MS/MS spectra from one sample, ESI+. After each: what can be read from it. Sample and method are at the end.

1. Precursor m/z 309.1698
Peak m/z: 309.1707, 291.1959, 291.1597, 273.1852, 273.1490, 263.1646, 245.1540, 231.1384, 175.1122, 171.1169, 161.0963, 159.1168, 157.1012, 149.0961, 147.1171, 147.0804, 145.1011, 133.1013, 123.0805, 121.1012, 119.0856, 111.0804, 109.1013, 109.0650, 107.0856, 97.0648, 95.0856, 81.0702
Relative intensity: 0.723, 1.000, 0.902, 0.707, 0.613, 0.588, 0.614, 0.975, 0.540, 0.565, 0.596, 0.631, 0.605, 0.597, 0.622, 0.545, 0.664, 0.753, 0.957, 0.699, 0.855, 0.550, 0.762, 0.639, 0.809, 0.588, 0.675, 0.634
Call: Ion formula C17H25O5+; adduct and structure open. Estimated probability 0.99. Retention 499 s.
Peak formulas, by exact mass: 309.1707 C17H25O5+ precursor | 291.1597 C17H23O4+ (H2O lost) | 273.1490 C17H21O3+ (2 H2O lost) | 263.1646 C16H23O3+ (CH2O2 lost) | 245.1540 C16H21O2+ (CH2O2 + H2O lost) | 231.1384 C15H19O2+ (C2H6O3 lost) | 175.1122 C12H15O+ | 171.1169 C13H15+ | 161.0963 C11H13O+ | 159.1168 C12H15+ | 157.1012 C12H13+ | 149.0961 C10H13O+ | 147.1171 C11H15+ | 147.0804 C10H11O+ | 145.1011 C11H13+ | 133.1013 C10H13+ | 123.0805 C8H11O+ | 121.1012 C9H13+ | 119.0856 C9H11+ | 111.0804 C7H11O+ | 109.1013 C8H13+ | 109.0650 C7H9O+ | 107.0856 C8H11+ | 97.0648 C6H9O+ | 95.0856 C7H11+ | 81.0702 C6H9+

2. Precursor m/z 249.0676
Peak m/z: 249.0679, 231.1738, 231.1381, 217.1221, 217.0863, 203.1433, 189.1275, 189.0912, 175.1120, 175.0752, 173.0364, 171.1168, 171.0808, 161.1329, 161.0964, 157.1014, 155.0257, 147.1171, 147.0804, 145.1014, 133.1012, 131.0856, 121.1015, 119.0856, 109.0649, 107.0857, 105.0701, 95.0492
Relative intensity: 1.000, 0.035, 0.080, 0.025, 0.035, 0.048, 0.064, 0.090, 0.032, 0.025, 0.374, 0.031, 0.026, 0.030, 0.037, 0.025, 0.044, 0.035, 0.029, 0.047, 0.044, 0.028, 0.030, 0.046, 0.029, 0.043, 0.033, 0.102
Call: Best ion formula, uncertain: C13H14O3P+. Estimated probability 0.57. Retention 512 s.
Peak formulas, by exact mass: 249.0679 C13H14O3P+ precursor | 173.0364 C7H10O3P+ (C6H4 lost) | 157.1014 C12H13+ (CHO3P lost) | 145.1014 C11H13+ | 133.1012 C10H13+ | 131.0856 C10H11+ | 119.0856 C9H11+ | 107.0857 C8H11+ | 105.0701 C8H9+
Possible structures for C13H13O3P [M+H]+ (probability): [methyl(phenoxy)phosphoryl]oxybenzene, CP(=O)(Oc1ccccc1)Oc1ccccc1 0.38 | 1-[hexa-1,5-diynoxy(methyl)phosphoryl]oxyhexa-1,5-diyne, C#CCCC#COP(C)(=O)OC#CCCC#C 0.09 | other 0.53

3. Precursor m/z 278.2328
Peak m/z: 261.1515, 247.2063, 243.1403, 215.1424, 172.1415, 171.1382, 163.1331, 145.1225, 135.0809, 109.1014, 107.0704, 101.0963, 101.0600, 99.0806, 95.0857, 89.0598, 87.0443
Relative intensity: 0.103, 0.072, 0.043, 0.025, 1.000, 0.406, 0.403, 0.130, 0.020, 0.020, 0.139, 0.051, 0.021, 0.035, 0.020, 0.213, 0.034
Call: C14H32NO4+; most likely C14H28O4 as [M+NH4]+. No structure assigned. Much of the strong signal is not assigned to this ion. Retention 527 s.

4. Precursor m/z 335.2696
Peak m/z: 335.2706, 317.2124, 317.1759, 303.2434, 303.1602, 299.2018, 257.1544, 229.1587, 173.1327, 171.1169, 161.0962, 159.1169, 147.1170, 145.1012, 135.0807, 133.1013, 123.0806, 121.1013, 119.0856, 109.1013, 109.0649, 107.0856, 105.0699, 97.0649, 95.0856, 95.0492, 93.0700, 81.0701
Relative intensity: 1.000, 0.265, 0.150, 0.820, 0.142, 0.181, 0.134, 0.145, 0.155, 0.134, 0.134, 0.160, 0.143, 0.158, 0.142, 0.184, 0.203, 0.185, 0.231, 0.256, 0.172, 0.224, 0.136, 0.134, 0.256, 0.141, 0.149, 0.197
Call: Best ion formula, uncertain: C20H35N2O2+. Estimated probability 0.84. Retention 572 s.
Peak formulas, by exact mass: 335.2706 C20H35N2O2+ precursor | 303.2434 C19H31N2O+ (CH4O lost) | 173.1327 C13H17+ | 171.1169 C13H15+ | 161.0962 C11H13O+ | 159.1169 C12H15+ | 147.1170 C11H15+ | 145.1012 C11H13+ | 135.0807 C9H11O+ | 133.1013 C10H13+ | 123.0806 C8H11O+ | 121.1013 C9H13+ | 119.0856 C9H11+ | 109.1013 C8H13+ | 109.0649 C7H9O+ | 107.0856 C8H11+ | 105.0699 C8H9+ | 97.0649 C6H9O+ | 95.0856 C7H11+ | 95.0492 C6H7O+ | 93.0700 C7H9+ | 81.0701 C6H9+

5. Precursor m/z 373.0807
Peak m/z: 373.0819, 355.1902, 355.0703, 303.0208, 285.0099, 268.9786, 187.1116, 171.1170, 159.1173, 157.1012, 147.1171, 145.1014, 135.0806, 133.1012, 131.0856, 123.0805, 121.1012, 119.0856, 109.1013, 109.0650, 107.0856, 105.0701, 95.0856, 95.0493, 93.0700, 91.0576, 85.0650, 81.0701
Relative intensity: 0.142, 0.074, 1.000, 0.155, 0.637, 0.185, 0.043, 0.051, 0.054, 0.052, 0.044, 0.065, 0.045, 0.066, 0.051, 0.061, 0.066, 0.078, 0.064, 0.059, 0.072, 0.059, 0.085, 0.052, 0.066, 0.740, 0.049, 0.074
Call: Reads as siloxane background ion. Estimated probability 0.95. Retention 582 s.

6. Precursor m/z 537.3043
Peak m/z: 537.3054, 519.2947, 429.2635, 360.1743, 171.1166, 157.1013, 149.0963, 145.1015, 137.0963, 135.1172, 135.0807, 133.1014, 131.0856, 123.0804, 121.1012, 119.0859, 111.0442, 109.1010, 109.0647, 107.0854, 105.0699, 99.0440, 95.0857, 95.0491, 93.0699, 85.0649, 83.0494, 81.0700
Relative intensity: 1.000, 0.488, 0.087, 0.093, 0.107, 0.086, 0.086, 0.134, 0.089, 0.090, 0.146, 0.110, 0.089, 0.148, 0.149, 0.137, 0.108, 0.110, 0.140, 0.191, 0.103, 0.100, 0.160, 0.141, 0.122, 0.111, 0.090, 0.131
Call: C27H46NaO9+; most likely C27H46O9 as [M+Na]+. No structure assigned. A better scan would help confirm this. Estimated probability 0.86. Retention 586 s.
Peak formulas, by exact mass: 537.3054 C27H46NaO9+ precursor | 519.2947 C27H44NaO8+ (H2O lost) | 429.2635 C26H37O5+ | 171.1166 C13H15+ | 157.1013 C12H13+ | 149.0963 C10H13O+ | 145.1015 C11H13+ | 137.0963 C9H13O+ | 135.1172 C10H15+ | 135.0807 C9H11O+ | 133.1014 C10H13+ | 131.0856 C10H11+ | 123.0804 C8H11O+ | 121.1012 C9H13+ | 119.0859 C9H11+ | 111.0442 C6H7O2+ | 109.1010 C8H13+ | 109.0647 C7H9O+ | 107.0854 C8H11+ | 105.0699 C8H9+ | 99.0440 C5H7O2+ | 95.0857 C7H11+ | 95.0491 C6H7O+ | 93.0699 C7H9+ | 85.0649 C5H9O+ | 83.0494 C5H7O+ | 81.0700 C6H9+

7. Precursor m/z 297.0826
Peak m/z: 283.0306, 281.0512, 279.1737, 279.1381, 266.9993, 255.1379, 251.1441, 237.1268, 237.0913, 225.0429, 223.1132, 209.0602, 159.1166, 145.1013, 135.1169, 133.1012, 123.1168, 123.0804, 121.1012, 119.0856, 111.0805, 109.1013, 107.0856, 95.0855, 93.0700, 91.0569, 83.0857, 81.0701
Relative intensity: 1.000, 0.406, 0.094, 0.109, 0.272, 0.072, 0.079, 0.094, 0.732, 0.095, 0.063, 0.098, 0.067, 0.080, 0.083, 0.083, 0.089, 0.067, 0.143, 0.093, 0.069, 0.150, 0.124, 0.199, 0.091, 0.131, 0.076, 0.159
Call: Small ions: 123.0804 C8H11O+, 95.0855 C7H11+, 93.0700 C7H9+, 83.0857 C6H11+, 81.0701 C6H9+. Retention 602 s.

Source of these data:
Source given for the study: environmental samples
Acquired on: Q Exactive
Study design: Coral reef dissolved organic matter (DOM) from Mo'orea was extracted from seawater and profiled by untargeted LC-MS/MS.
Method: Q Exactive LC-MS/MS, PPL extract
Material: seawater DOM (PPL extract)
Setting: coral reef, Mo'orea
Dataset: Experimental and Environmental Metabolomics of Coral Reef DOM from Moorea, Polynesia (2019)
